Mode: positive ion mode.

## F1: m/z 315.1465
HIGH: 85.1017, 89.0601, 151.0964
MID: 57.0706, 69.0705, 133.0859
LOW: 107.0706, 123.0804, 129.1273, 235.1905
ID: Tentatively 2-[2-(2-hexoxyethoxy)ethoxy]ethyl hydrogen sulfate, CCCCCCOCCOCCOCCOS(=O)(=O)O or a related isomer (C12H26O7S, [M+H]+). Likely class: Organic sulfuric acids and derivatives. Estimated probability 0.52. RT = 12.8 min.
Possible structures for C12H26O7S [M+H]+ (probability): 2-[2-(2-hexoxyethoxy)ethoxy]ethyl hydrogen sulfate, CCCCCCOCCOCCOCCOS(=O)(=O)O: 0.43; something else: 0.57
Peak assignments: m/z 57.0706 C4H9+; m/z 69.0705 C5H9+; m/z 85.1017 C6H13+; m/z 89.0601 C4H9O2+; m/z 123.0804 C8H11O+; m/z 129.1273 C8H17O+; m/z 133.0859 C6H13O3+; m/z 151.0964 C6H15O4+; m/z 235.1905 C12H27O4+

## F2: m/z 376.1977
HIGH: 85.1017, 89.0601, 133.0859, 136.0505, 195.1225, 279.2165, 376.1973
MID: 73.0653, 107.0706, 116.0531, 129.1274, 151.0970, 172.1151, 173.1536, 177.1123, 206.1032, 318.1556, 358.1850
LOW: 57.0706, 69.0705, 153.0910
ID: Small ions: 151.0970 C6H15O4+, 129.1274 C8H17O+, 107.0706 C4H11O3+, 89.0601 C4H9O2+, 85.1017 C6H13+, 73.0653 C4H9O+. Possible markers: 89.0601 (polyethylene glycol unit). RT = 13.2 min

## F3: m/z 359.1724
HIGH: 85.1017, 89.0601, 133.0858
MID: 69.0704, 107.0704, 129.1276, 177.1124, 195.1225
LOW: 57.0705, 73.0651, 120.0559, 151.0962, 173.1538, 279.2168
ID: Tentatively CCCCCCOCCOCCOCCOCCOS(=O)(=O)O or a related isomer (C14H30O8S, [M+H]+). Estimated probability 0.52. RT = 13.2 min.
Possible structures for C14H30O8S [M+H]+ (probability): CCCCCCOCCOCCOCCOCCOS(=O)(=O)O: 0.43; something else: 0.57
Peak assignments: m/z 57.0705 C4H9+; m/z 69.0704 C5H9+; m/z 85.1017 C6H13+; m/z 89.0601 C4H9O2+; m/z 107.0704 C4H11O3+; m/z 129.1276 C8H17O+; m/z 133.0858 C6H13O3+; m/z 177.1124 C8H17O4+; m/z 195.1225 C8H19O5+; m/z 279.2168 C14H31O5+

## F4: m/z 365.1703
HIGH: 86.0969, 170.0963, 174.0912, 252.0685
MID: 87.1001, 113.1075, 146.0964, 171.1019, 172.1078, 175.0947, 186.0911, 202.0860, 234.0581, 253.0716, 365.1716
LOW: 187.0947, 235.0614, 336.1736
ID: Small ions: 170.0963 C12H12N+, 146.0964 C10H12N+, 113.1075 C6H13N2+, 86.0969 C5H12N+. RT = 13.7 min

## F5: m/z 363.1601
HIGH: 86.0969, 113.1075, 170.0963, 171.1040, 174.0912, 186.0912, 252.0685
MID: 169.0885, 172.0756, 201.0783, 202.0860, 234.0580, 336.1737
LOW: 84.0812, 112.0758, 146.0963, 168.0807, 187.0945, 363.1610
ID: Small ions: 170.0963 C12H12N+, 113.1075 C6H13N2+, 86.0969 C5H12N+. RT = 13.7 min

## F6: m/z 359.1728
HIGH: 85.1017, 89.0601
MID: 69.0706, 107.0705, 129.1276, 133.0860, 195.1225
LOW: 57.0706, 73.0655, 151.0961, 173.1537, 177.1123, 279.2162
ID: Tentatively CCCCCCOCCOCCOCCOCCOS(=O)(=O)O or a related isomer (C14H30O8S, [M+H]+). Likely class: Organic sulfuric acids and derivatives. Estimated probability 0.52. RT = 13.7 min.
Possible structures for C14H30O8S [M+H]+ (probability): CCCCCCOCCOCCOCCOCCOS(=O)(=O)O: 0.43; something else: 0.57
Peak assignments: m/z 69.0706 C5H9+; m/z 85.1017 C6H13+; m/z 89.0601 C4H9O2+; m/z 107.0705 C4H11O3+; m/z 129.1276 C8H17O+; m/z 133.0860 C6H13O3+; m/z 177.1123 C8H17O4+; m/z 195.1225 C8H19O5+; m/z 279.2162 C14H31O5+

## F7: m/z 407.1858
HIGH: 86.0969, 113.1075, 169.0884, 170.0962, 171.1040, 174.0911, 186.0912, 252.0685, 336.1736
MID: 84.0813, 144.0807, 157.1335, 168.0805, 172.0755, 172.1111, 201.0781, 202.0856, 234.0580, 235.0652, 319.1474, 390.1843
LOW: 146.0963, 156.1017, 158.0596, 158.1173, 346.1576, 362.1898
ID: Small ions: 170.0962 C12H12N+, 144.0807 C10H10N+, 113.1075 C6H13N2+, 86.0969 C5H12N+, 84.0813 C5H10N+. RT = 13.7 min

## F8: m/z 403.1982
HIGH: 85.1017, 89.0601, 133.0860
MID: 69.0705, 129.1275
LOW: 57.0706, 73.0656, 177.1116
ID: Tentatively CCCCCCOCCOCCOCCOCCOCCOS(=O)(=O)O or a related isomer (C16H34O9S, [M+H]+). Estimated probability 0.52. RT = 13.8 min.
Possible structures for C16H34O9S [M+H]+ (probability): CCCCCCOCCOCCOCCOCCOCCOS(=O)(=O)O: 0.41; something else: 0.59
Peak assignments: m/z 69.0705 C5H9+; m/z 73.0656 C4H9O+; m/z 85.1017 C6H13+; m/z 89.0601 C4H9O2+; m/z 129.1275 C8H17O+; m/z 133.0860 C6H13O3+

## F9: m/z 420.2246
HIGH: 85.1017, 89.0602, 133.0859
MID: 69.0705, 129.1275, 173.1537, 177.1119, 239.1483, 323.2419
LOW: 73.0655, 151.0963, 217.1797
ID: Tentatively CCCCCCOCCOCCOCCOCCOCCOS(=O)(=O)O (C16H34O9S, [M+NH4]+). Estimated probability 0.54. RT = 13.8 min.
Possible structures for C16H34O9S [M+NH4]+ (probability): CCCCCCOCCOCCOCCOCCOCCOS(=O)(=O)O: 0.54; something else: 0.46
Peak assignments: m/z 69.0705 C5H9+; m/z 85.1017 C6H13+; m/z 89.0602 C4H9O2+; m/z 129.1275 C8H17O+; m/z 133.0859 C6H13O3+; m/z 151.0963 C6H15O4+; m/z 173.1537 C10H21O2+; m/z 177.1119 C8H17O4+; m/z 217.1797 C12H25O3+

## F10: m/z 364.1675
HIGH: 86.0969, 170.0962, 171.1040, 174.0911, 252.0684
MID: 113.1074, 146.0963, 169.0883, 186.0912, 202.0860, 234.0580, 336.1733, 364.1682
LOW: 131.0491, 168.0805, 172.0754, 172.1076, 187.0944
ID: Tentatively CN(C)c1cccc2c(S(=O)(=O)NCCCCCC(N)=O)cccc12 or a related isomer (C18H25N3O3S, [M+H]+). Estimated probability 0.51. RT = 13.9 min.
Peak assignments: m/z 86.0969 C5H12N+; m/z 113.1074 C6H13N2+; m/z 146.0963 C10H12N+; m/z 170.0962 C12H12N+; m/z 171.1040 C12H13N+•; m/z 174.0911 C11H12NO+; m/z 186.0912 C12H12NO+; m/z 202.0860 C12H12NO2+; m/z 234.0580 C12H12NO2S+; m/z 252.0684 C12H14NO3S+; m/z 336.1733 C17H26N3O2S+; m/z 364.1682 precursor

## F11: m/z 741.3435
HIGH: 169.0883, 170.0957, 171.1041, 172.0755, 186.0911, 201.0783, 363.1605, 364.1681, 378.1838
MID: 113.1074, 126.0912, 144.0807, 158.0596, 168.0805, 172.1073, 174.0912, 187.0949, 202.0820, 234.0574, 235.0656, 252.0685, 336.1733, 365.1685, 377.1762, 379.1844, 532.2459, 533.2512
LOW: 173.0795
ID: Small ions: 144.0807 C10H10N+, 113.1074 C6H13N2+. RT = 14.0 min

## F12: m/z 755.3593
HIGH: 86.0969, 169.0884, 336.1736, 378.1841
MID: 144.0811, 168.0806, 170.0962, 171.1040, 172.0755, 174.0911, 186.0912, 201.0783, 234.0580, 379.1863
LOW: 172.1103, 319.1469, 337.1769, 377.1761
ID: Ion formula probably C38H55N6O6S2+. Estimated probability 0.56. RT = 14.1 min.
Peak assignments: m/z 86.0969 C5H12N+; m/z 144.0811 C10H10N+; m/z 169.0884 C12H11N+•; m/z 170.0962 C12H12N+; m/z 171.1040 C12H13N+•; m/z 172.0755 C11H10NO+; m/z 174.0911 C11H12NO+; m/z 186.0912 C12H12NO+; m/z 201.0783 C10H9N4O+; m/z 234.0580 C12H12NO2S+

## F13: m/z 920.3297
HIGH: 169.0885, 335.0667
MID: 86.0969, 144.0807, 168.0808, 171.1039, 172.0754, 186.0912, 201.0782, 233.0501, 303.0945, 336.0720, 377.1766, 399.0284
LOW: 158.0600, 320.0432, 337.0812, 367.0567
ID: Small ions: 144.0807 C10H10N+, 86.0969 C5H12N+. RT = 14.4 min

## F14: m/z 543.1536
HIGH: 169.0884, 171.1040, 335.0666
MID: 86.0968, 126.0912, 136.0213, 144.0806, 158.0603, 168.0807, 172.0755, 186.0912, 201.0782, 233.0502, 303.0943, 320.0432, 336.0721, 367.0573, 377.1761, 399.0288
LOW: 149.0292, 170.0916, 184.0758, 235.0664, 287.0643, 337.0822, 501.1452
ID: Small ions: 144.0806 C10H10N+, 86.0968 C5H12N+. RT = 14.5 min

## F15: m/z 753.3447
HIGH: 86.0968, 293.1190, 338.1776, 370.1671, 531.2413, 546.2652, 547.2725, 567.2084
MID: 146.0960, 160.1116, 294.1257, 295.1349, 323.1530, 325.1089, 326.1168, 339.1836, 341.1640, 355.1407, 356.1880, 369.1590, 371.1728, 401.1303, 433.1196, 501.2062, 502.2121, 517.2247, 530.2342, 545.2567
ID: Small ions: 146.0960 C10H12N+, 86.0968 C5H12N+. Possible markers: 86.0968 (leucine or isoleucine immonium). RT = 15.0 min

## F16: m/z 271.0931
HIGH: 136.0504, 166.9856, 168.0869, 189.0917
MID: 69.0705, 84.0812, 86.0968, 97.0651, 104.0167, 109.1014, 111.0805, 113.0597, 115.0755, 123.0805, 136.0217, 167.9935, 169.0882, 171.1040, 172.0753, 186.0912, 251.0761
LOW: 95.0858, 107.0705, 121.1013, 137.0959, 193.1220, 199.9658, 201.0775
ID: Possibly a dimer of the ion at 136.0504. Small ions: 123.0805 C8H11O+, 115.0755 C6H11O2+, 113.0597 C6H9O2+, 111.0805 C7H11O+, 109.1014 C8H13+, 97.0651 C6H9O+, 86.0968 C5H12N+, 84.0812 C5H10N+, 69.0705 C5H9+. RT = 15.1 min

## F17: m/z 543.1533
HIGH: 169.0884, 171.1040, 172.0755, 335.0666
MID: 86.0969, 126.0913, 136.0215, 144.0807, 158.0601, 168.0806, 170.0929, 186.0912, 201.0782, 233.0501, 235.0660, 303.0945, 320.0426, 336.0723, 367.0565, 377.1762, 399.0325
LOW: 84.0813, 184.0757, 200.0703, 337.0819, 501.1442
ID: Small ions: 144.0807 C10H10N+, 86.0969 C5H12N+. RT = 15.1 min

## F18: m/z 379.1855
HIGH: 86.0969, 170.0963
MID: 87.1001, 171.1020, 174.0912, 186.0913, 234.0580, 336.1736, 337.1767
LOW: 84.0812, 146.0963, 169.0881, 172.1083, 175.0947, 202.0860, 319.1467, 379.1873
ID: Ion formula probably C19H28N3O3S+. The selected precursor is its M+1 isotope peak. Estimated probability 0.65. RT = 15.1 min

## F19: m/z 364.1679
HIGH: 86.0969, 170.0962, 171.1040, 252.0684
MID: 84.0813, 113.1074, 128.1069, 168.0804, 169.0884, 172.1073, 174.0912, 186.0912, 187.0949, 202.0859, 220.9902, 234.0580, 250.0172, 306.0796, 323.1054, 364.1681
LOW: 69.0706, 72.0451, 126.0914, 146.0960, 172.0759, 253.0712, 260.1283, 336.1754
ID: Tentatively CN(C)c1cccc2c(S(=O)(=O)NCCCCCC(N)=O)cccc12 or a related isomer (C18H25N3O3S, [M+H]+). Estimated probability 0.51. RT = 15.1 min.
Peak assignments: m/z 72.0451 C3H6NO+; m/z 84.0813 C5H10N+; m/z 86.0969 C5H12N+; m/z 113.1074 C6H13N2+; m/z 126.0914 C7H12NO+; m/z 128.1069 C7H14NO+; m/z 169.0884 C12H11N+•; m/z 170.0962 C12H12N+; m/z 171.1040 C12H13N+•; m/z 172.0759 C11H10NO+; m/z 174.0912 C11H12NO+; m/z 186.0912 C12H12NO+; m/z 202.0859 C12H12NO2+; m/z 234.0580 C12H12NO2S+; m/z 252.0684 C12H14NO3S+; m/z 336.1754 C17H26N3O2S+; m/z 364.1681 precursor

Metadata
Source given for the study: environmental samples
Method: carboxylic derivatization
Dataset: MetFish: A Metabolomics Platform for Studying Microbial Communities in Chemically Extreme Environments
